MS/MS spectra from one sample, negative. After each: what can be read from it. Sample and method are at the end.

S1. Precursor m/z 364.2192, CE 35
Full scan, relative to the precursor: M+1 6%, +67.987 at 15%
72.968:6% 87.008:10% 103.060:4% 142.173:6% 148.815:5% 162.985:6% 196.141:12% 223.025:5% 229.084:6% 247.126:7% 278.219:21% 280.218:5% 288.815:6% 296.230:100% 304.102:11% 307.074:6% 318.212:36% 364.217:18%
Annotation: Unassigned. Eluted at 10.4 min.

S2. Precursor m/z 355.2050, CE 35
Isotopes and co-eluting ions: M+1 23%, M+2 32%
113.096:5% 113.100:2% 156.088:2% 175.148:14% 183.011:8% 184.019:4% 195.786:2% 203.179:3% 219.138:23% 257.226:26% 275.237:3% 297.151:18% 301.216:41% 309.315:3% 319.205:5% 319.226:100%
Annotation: Tentatively the lipid FA 20:4;O (C20H32O3, [M+Cl]-). (p = 0.67). Eluted at 10.5 min.
Annotated peaks: m/z 113.096 C7H13O-; m/z 175.148 C13H19-; m/z 219.138 C14H19O2-; m/z 257.226 C19H29- (CH3ClO3 lost); m/z 301.216 C20H29O2- (H3ClO lost); m/z 319.226 C20H31O3- (HCl lost)

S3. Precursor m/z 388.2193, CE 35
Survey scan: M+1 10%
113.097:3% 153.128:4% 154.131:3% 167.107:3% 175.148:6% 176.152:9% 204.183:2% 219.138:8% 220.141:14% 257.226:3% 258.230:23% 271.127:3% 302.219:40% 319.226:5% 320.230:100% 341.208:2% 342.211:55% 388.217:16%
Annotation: Losses from the precursor: CH2O2 to 342.211. Eluted at 10.5 min.

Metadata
Sample origin: Homo sapiens
MS platform: Thermo Fusion Tribrid Orbitrap
Study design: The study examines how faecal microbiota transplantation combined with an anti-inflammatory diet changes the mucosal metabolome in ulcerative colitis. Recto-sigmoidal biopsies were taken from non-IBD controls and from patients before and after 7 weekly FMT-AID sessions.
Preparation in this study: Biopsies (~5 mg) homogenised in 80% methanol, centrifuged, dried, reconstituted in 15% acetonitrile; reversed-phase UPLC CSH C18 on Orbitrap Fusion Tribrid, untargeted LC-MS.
Treatment: before FMT-AID
Material: colon biopsy
Clinical group: ulcerative colitis
Sample metadata: factor: Pre-FMT
Project: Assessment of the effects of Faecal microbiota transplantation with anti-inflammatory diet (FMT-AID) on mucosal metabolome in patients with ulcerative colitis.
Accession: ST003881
